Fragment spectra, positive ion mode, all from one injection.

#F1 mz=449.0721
strong (>30%): 317.0294 [C15H9O8+ (loss of C5H8O4)]
medium (5-30%): 285.0039 286.0069 318.0328
weak (<5%): 257.0071 302.0065
Call: Tentatively COc1c(O)cc2c(=O)oc3c(O)c(OC4OCC(O)C(O)C4O)cc4c(=O)oc1c2c34 or a related isomer (C20H16O12, [M+H]+). Retention time: 240 s.
Ranked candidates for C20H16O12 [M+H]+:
- COc1c(O)cc2c(=O)oc3c(O)c(OC4OCC(O)C(O)C4O)cc4c(=O)oc1c2c34: 0.25
- none of these: 0.75

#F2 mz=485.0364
strong (>30%): 434.9999 453.0103 454.0117 485.0351 [C22H13O13+ precursor]
medium (5-30%): 139.0025 153.0183 [C7H5O4+] 167.0017 185.0091 [C7H5O6+] 287.0185 288.0204 301.0048 302.0068 303.0099 312.9989 379.0153 407.0071 408.0095 435.9987 471.0142
weak (<5%): 391.0160 455.0125
Call: Best ion formula, uncertain: C22H13O13+. Retention time: 243 s.
Ranked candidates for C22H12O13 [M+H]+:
- COC(=O)c1cc(O)c(O)c(O)c1-c1c(O)c(O)c2oc(=O)c3cc(O)c(O)c4oc(=O)c1c2c43: 0.25
- none of these: 0.75

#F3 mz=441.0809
strong (>30%): 153.0181 [C7H5O4+] 289.0344 [C14H9O7+ (loss of C6H9NaO3)]
medium (5-30%): 123.0478 154.0203 290.0380 300.0589 331.0375
weak (<5%): 155.0206 283.0289 299.0011 301.0662 316.0085 357.0399
Call: Likely Kaempferol-3-O-arabinoside, O=c1c(OC2OCC(O)C(O)C2O)c(-c2ccc(O)cc2)oc2cc(O)cc(O)c12 or a close isomer (C20H18O10, [M+Na]+). Class: Flavonoids. This ion alone may not settle the call. Retention time: 245 s.

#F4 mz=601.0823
strong (>30%): 317.0296 [C15H9O8+]
medium (5-30%): 97.0292 [C5H5O2+] 115.0383 [C5H7O3+] 153.0176 [C7H5O4+] 285.0052 318.0325
weak (<5%): 302.0020 319.0272
Call: Best ion formula, uncertain: C27H21O16+. Class: Tannins. Retention time: 265 s.

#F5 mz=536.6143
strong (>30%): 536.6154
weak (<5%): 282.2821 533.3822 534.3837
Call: Best ion formula, uncertain: C37H78N+. Retention time: 581 s.

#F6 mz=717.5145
strong (>30%): 575.5048 [C37H67O4+ (loss of C2H7O5P)] 576.5130 [C37H68O4+•] 589.5209 [C38H69O4+ (loss of CH5O5P)]
medium (5-30%): 117.0915 [C6H13O2+] 239.2385 [C16H31O+] 263.2419 306.2797 447.2963 577.5179 [C37H69O4+ (loss of C2H5O5P)] 578.5211 590.5278 [C38H70O4+•] 599.5056 621.4199 621.4886 [C34H70O7P+ (loss of C5H4O2)]
weak (<5%): 95.0848 120.9660 123.1164 183.0465 186.1251 245.2288 282.2730 313.2791 327.2953 337.2764 [C21H37O3+] 389.2501 445.2773 505.3415 563.3876 573.4938 574.4952 575.4355 579.5261 591.5278 600.5095 601.5176 622.4806
Call: Best ion formula, uncertain: C39H74O9P+. This scan alone may not settle the call. Retention time: 584 s.
Ranked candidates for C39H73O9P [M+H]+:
- Phosphatidyl ethanol, CCCCCCC=CCCCCCCCC(=O)OC(COC(=O)CCCCCCCC=CCCCCCCCC)COP(=O)(O)OCCO: 0.16
- CCCCCCC=CCCCCCCCCCC(=O)OC(COC(=O)CCCCCCCC=CCCCCCC)COP(=O)(O)OCCO: 0.14
- none of these: 0.70

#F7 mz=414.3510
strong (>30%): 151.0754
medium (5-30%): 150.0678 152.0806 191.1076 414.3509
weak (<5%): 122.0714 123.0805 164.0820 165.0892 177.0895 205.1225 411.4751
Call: Tentative formulas, best first: C24H49NO2P+ (score 0.15, explains 64%). Retention time: 630 s.

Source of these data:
Source given for the study: food metagenome
Acquired on: maXis
Study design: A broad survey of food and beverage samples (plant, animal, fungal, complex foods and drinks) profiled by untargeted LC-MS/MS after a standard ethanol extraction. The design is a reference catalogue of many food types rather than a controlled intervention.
Material: Pecans
Food category: food_source_plant
Setting: solid material, frozen
Method: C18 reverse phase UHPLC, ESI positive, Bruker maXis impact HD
Extract: ethanol-water (19:1)
Study: GFOP - Food - Beverage - Data set 1
